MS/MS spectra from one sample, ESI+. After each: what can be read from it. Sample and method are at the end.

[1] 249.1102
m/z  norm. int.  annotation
249.1099  1000  precursor
238.0069  89
167.1066  361  C10H15O2+ (C2H3NaO2 lost)
161.0935  235  C9H14NaO+ (C3H4O3 lost)
149.0421  687
139.1118  98  C9H15O+ (C3H3NaO3 lost)
125.0966  112  C8H13O+ (C4H5NaO3 lost)
113.0597  93  C6H9O2+ (C6H9NaO2 lost)
111.0048  123  C3H4NaO3+ (C9H14O lost)
91.0543  829  C7H7+ (C5H11NaO4 lost)
84.9597  148
83.0605  105
69.0702  89  C5H9+ (C7H9NaO4 lost)
61.0402  97
Call: Likely formula C12H18O4 ([M+Na]+, ion C12H18NaO4+). RT = 2.9 min

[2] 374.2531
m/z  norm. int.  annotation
374.2539  1000  precursor
297.1678  128
289.0680  57
266.0516  90
248.0419  96
171.1375  89  C10H19O2+
160.0282  104
153.1277  121  C10H17O+
142.0175  98
135.1167  266  C10H15+
93.0699  54  C7H9+
85.0286  97  C4H5O2+
69.0701  31  C5H9+
60.0811  103  C3H10N+
Call: Likely formula C19H35NO6 ([M+H]+, ion C19H36NO6+). Class: Fatty Acyls. RT = 2.9 min

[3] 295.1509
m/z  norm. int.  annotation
254.0843  63
236.0739  21
212.0739  130
195.0473  104
166.0685  56
150.0453  21
149.0420  193
130.0498  136
92.0575  76
91.0542  1000  C7H7+
88.0394  35
Call: Likely formula C14H24O5 ([M+Na]+, ion C14H24NaO5+). This ion alone may not settle the call. RT = 2.9 min

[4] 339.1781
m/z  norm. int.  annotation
339.1780  1000  precursor
299.1292  53
299.0507  119
298.0478  435
297.1646  42
295.1867  55  C15H28NaO4+ (CO2 lost)
196.1402  37
169.0065  32
166.0341  36
164.0178  43
158.9050  33
92.0573  34
91.0542  599  C7H7+
83.0607  33
Call: Best ion formula, uncertain: C16H28NaO6+. This ion alone may not settle the call. RT = 2.9 min

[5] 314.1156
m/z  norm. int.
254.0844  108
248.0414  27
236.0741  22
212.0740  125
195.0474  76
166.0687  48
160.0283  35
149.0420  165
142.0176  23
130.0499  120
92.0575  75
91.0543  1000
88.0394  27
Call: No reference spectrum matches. No confident formula. Small ions: 130.0499 C5H8NO3+, 91.0543 C7H7+. RT = 2.9 min

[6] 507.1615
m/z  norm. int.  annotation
255.0873  32
254.0844  270  C12H16NO3S+
236.0739  48  C12H14NO2S+
213.0771  32
212.0740  266  C10H14NO2S+
195.0474  163  C10H11O2S+
166.0686  85  C9H12NS+
150.0454  26
149.0420  268  C9H9S+
130.0499  217  C5H8NO3+
92.0575  68
91.0543  1000  C7H7+
88.0394  42  C3H6NO2+
Call: Best ion formula, uncertain: C24H31N2O6S2+. RT = 2.9 min

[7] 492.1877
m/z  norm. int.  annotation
300.1305  203
299.1269  1000  C18H19O4+ (C6H11NO6 lost)
282.1198  88
281.1166  521  C18H17O3+
264.1094  64
263.1065  259  C18H15O2+
245.0961  58  C18H13O+
149.0602  83  C9H9O2+
145.0649  57  C10H9O+
134.0683  76
133.0648  802  C9H9O+
107.0491  399  C7H7O+
Call: Tentatively Enterolactone 3''-glucuronide, O=C1OCC(Cc2cccc(OC3OC(C(=O)O)C(O)C(O)C3O)c2)C1Cc1cccc(O)c1 or a related isomer (C24H26O10, [M+NH4]+). Class: Lignan glycosides. RT = 2.9 min.
Structure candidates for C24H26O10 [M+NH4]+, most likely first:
  26% Enterolactone 3''-glucuronide, O=C1OCC(Cc2cccc(OC3OC(C(=O)O)C(O)C(O)C3O)c2)C1Cc1cccc(O)c1
  24% Enterolactone 3'-glucuronide, O=C1OCC(Cc2cccc(O)c2)C1Cc1cccc(OC2OC(C(=O)O)C(O)C(O)C2O)c1
  50% none of these

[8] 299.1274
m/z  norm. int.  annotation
299.1277  1000  precursor
280.1900  90
263.1644  54
263.1275  57
245.1531  64
158.0811  70
155.1072  92
139.0754  57  C8H11O2+ (C10H8O2 lost)
137.0959  54  C9H13O+ (C9H6O3 lost)
135.1166  70  C10H15+ (C8H4O4 lost)
133.0646  373  C9H9O+ (C9H10O3 lost)
107.0488  55  C7H7O+ (C11H12O3 lost)
95.0855  86  C7H11+
81.0697  74  C6H9+
Call: Likely formula C18H18O4 ([M+H]+, ion C18H19O4+). RT = 3.0 min.
Structure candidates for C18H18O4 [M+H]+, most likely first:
  36% Enterolactone, O=C1OCC(Cc2cccc(O)c2)C1Cc1cccc(O)c1
  3% 3,4-bis[(4-hydroxyphenyl)methyl]oxolan-2-one, O=C1OCC(Cc2ccc(O)cc2)C1Cc1ccc(O)cc1
  61% none of these

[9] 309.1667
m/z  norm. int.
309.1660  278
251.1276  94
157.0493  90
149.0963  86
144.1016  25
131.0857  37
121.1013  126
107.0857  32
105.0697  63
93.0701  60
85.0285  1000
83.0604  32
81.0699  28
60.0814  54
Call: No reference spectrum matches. Tentative formulas, best first: C12H25N2O7+ 0.11. Small ions: 121.1013 C9H13+, 105.0697 C8H9+, 93.0701 C7H9+, 85.0285 C4H5O2+, 60.0814 C3H10N+. RT = 3.0 min

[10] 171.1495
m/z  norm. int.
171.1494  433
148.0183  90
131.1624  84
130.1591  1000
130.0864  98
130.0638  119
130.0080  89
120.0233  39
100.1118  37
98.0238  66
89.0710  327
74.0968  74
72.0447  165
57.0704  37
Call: Best ion formula, uncertain: C9H19N2O+. This spectrum alone may not be enough to confirm it. Much of the strong signal is not assigned to this ion. RT = 3.0 min

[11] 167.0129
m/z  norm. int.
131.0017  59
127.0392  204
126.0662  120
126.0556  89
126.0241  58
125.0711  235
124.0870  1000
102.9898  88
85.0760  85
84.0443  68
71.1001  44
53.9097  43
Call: Probably not a sample metabolite as such: iron adduct ion, FeC5H12ONa+. A better scan would help confirm this. RT = 3.0 min

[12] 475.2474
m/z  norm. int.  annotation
475.2468  1000  precursor
300.0948  102
299.0912  540  C9H19N2O7S+ (C13H20 lost)
259.0959  397
253.1432  326  C14H21O4+
164.0379  289  C5H10NO3S+
149.0596  313  C9H9O2+
144.1020  120  C7H14NO2+
130.0499  596  C5H8NO3+
122.0269  217  C3H8NO2S+
109.1010  157  C8H13+
85.0285  681  C4H5O2+
67.0546  174  C5H7+
60.0814  183  C3H10N+
Call: Likely formula C22H38N2O7S ([M+H]+, ion C22H39N2O7S+). RT = 3.0 min.
Structure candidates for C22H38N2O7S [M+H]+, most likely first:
  11% CCCCCC=CC(CC(=O)OC(CC(=O)[O-])C[N+](C)(C)C)SCC(NC(C)=O)C(=O)O (in silico)
  5% CCCCCC=CC(CC(=O)OC(CCC(=O)[O-])[N+](C)(C)C)SCC(NC(C)=O)C(=O)O (in silico)
  84% none of these

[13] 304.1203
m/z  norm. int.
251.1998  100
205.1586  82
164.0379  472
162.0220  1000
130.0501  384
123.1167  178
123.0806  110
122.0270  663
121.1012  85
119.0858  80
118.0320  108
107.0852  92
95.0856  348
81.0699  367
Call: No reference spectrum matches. Tentative formulas, best first: C13H22NO5S+ 0.32. Small ions: 130.0501 C5H8NO3+, 123.1167 C9H15+, 123.0806 C8H11O+, 121.1012 C9H13+, 119.0858 C9H11+, 107.0852 C8H11+, 95.0856 C7H11+, 81.0699 C6H9+. RT = 3.0 min

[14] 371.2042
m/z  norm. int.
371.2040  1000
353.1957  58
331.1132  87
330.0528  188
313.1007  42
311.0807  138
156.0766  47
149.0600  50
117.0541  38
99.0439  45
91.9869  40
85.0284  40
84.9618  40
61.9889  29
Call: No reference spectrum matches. No confident formula. Small ions: 156.0766 C6H10N3O2+, 117.0541 C5H9O3+, 85.0284 C4H5O2+. RT = 3.0 min

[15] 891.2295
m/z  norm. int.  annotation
736.2969  42
533.4570  45
458.1126  144
457.1101  1000  C21H22NaO10+
349.3170  37
281.0782  334  C15H14NaO4+
270.0015  46
122.8592  33
93.0804  34
91.9264  49
77.0955  35
68.9849  36
55.9931  31
Call: Likely formula C21H22O10 ([2M+Na]+, ion C42H44NaO20+). This ion alone may not settle the call. RT = 3.1 min

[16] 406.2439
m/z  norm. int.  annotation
231.0663  36
230.0635  220
196.1777  48
195.1744  242  C13H23O+
178.1673  144
177.1638  1000  C13H21+
141.0179  108  C6H5O4+
135.1170  29
121.1013  128  C9H13+
107.0857  50  C8H11+
95.0855  90  C7H11+
81.0701  44  C6H9+
Call: Likely formula C19H32O8 ([M+NH4]+, ion C19H36NO8+). RT = 3.1 min

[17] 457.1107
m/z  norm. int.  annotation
457.1104  1000  precursor
322.1032  36
282.0812  82
281.0780  689  C15H14NaO4+ (C6H8O6 lost)
199.0211  208  C6H8NaO6+
62.0308  29
56.9871  33
Call: Best ion formula, uncertain: C21H22NaO10+. RT = 3.1 min.
Structure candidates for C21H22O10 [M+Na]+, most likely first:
  15% Genoketide A2, CC(=O)Cc1cc2cccc(OC3OC(C(=O)O)C(O)C(O)C3O)c2c(O)c1C(C)=O
  85% none of these

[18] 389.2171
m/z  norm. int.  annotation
195.1743  152  C13H23O+ (C6H10O7 lost)
178.1672  151
177.1638  1000  C13H21+
141.0183  37
137.1327  27
135.1170  26
121.1012  187  C9H13+
107.0855  67  C8H11+
95.0855  102  C7H11+
81.0700  34
Call: Likely formula C19H32O8 ([M+H]+, ion C19H33O8+). RT = 3.1 min

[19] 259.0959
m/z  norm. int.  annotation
223.1705  79
205.1587  49
198.1847  322
180.1746  98
179.1906  48
165.0549  253  C9H9O3+ from *C(C)C(=O)c1ccc(O)cc1O
150.0629  98
149.0598  1000  C9H9O2+ from *C(=O)C(C)c1ccc(O)cc1
121.0651  339  C8H9O+ from *C(C)c1ccc(O)cc1
83.0603  92
Call: Likely O-Desmethylangolensin, CC(C(=O)c1ccc(O)cc1O)c1ccc(O)cc1 (C15H14O4, [M+H]+). Class: Stilbenes. A better scan would help confirm this. RT = 3.1 min.
Structure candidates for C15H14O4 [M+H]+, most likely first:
  83% O-Desmethylangolensin, CC(C(=O)c1ccc(O)cc1O)c1ccc(O)cc1
  17% none of these

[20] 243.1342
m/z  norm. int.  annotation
226.1433  286
201.9912  757
200.1282  375  C10H18NO3+ (HNCO lost)
178.9751  537
160.9646  561
159.0756  268  C6H11N2O3+ (C5H8O lost)
155.1064  422  C9H15O2+ (C2H4N2O2 lost)
154.1229  380  C9H16NO+ (C2H3NO3 lost)
132.9695  299
127.1119  520  C8H15O+ (C3H4N2O3 lost)
114.0663  341
109.1014  601  C8H13+ (C3H6N2O4 lost)
69.0702  1000  C5H9+ (C6H10N2O4 lost)
61.0401  420
Call: Best ion formula, uncertain: C11H19N2O4+. A better scan would help confirm this. RT = 3.1 min

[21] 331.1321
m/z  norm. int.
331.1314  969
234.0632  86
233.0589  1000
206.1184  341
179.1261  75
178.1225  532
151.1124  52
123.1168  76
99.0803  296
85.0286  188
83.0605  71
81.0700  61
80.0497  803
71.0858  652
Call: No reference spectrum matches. Tentative formulas, best first: C14H23N2O5S+ 0.52. If right, neutral C14H22N2O5S, [M+H]+. Under C14H23N2O5S+: assigned ions: 233.0589 C8H13N2O4S+, 206.1184 C12H16NO2+, 178.1225 C11H16NO+, 151.1124 C10H15O+, 123.1168 C9H15+, 99.0803 C6H11O+, 85.0286 C4H5O2+, 83.0605 C4H7N2+, 81.0700 C6H9+, 80.0497 C5H6N+, 71.0858 C5H11+. RT = 3.1 min

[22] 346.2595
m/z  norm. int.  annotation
346.2579  297  precursor
238.2210  59
220.9663  55
203.8851  57
173.1176  254  C9H17O3+ (C9H19NO2 lost)
125.0966  65  C8H13O+
99.0807  55  C6H11O+
95.0853  79  C7H11+
91.9233  56
85.0648  48  C5H9O+
71.0494  51  C4H7O+
67.0549  58  C5H7+
60.0449  1000  C2H6NO+
Call: Best ion formula, uncertain: C18H36NO5+. RT = 3.1 min.
Structure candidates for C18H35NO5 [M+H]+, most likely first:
  11% Broussonetine D, O=C(CCCCO)CCCCCCCCC1NC(CO)C(O)C1O
  4% Broussonetine C, O=C(CCCO)CCCCCCCCCC1NC(CO)C(O)C1O
  85% none of these

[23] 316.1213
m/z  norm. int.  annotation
274.1090  128
263.1649  263
228.1051  142  C11H18NO2S+ (C3H4O3 lost)
221.1540  257  C14H21O2+ (HNO3S lost)
164.0376  494  C5H10NO3S+ (C9H12O2 lost)
162.0220  141  C5H8NO3S+ (C9H14O2 lost)
153.0913  353  C9H13O2+ (C5H9NO3S lost)
135.0803  317  C9H11O+ (C5H11NO4S lost)
122.0271  1000  C3H8NO2S+ (C11H14O3 lost)
117.0701  114  C9H9+ (C5H13NO5S lost)
107.0855  420  C8H11+
107.0490  362  C7H7O+
93.0699  301  C7H9+
67.0545  104  C5H7+
Call: Likely formula C14H21NO5S ([M+H]+, ion C14H22NO5S+). RT = 3.1 min

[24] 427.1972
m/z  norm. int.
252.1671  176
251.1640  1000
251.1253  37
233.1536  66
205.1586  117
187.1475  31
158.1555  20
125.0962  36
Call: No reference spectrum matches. Tentative formulas, best first: C22H27N4O5+ 0.55. If right, neutral C22H26N4O5, [M+H]+. Under C22H27N4O5+: peaks explained: 251.1640 C15H23O3+, 233.1536 C15H21O2+, 205.1586 C14H21O+. RT = 3.1 min

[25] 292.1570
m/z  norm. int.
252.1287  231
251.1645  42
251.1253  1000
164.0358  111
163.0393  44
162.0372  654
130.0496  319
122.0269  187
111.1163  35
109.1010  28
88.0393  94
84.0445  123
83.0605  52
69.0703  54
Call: Best ion formula, uncertain: C13H26NO4S+. A better scan would help confirm this. Much of the strong signal is not assigned to this ion. RT = 3.2 min

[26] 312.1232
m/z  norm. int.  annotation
312.1233  1000  precursor
294.1158  11
277.1437  16
271.1173  17
270.1125  57  C11H21NNaO3S+ (C2H2O lost)
252.1023  14  C11H19NNaO2S+ (C2H4O2 lost)
249.1467  13  C13H22NaO3+ (HNOS lost)
225.0914  21  C10H18NaO2S+ (C3H5NO2 lost)
224.1078  56  C10H19NNaOS+ (C3H4O3 lost)
186.0198  165  C5H9NNaO3S+ (C8H14O lost)
183.0825  12
152.0318  103  C5H7NNaO3+ (C8H16OS lost)
95.0851  15  C7H11+
81.0703  12  C6H9+
Call: Likely formula C13H23NO4S ([M+Na]+, ion C13H23NNaO4S+). Class: Carboxylic acids and derivatives. This ion alone may not settle the call. RT = 3.2 min

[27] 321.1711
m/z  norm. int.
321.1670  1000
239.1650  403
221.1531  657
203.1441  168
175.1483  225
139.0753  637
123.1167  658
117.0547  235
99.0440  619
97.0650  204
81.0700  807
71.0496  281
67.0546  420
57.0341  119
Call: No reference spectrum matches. Tentative formulas, best first: C18H25O5+ 0.69. If right, neutral C18H24O5, [M+H]+. Under C18H25O5+: fragment formulas: 239.1650 C14H23O3+, 221.1531 C14H21O2+, 175.1483 C13H19+, 139.0753 C8H11O2+, 123.1167 C9H15+, 117.0547 C5H9O3+, 99.0440 C5H7O2+, 97.0650 C6H9O+, 81.0700 C6H9+, 71.0496 C4H7O+, 67.0546 C5H7+, 57.0341 C3H5O+. RT = 3.2 min

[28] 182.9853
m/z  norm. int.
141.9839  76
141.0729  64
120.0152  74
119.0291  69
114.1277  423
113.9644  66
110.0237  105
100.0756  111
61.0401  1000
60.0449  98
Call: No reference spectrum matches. No confident formula. RT = 3.2 min

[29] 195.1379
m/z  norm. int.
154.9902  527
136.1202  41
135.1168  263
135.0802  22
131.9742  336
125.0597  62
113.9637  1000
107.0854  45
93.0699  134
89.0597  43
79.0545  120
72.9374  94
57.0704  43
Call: Likely formula C12H18O2 ([M+H]+, ion C12H19O2+). Much of the strong signal is not assigned to this ion. RT = 3.2 min

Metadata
Organism: Rattus norvegicus
Instrument: Q Exactive
Study design: Rat plasma and urine were profiled by untargeted LC-MS/MS to study gut microbiome metabolites that are cleared by renal organic anion transporters. The runs include plasma and urine samples from rats, blanks, standard mixes, resuspension solvent and wash runs.
Preparation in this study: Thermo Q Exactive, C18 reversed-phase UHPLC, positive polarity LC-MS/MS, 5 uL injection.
Sample metadata: material: urine; method: C18 RP-UHPLC, Q Exactive, positive mode
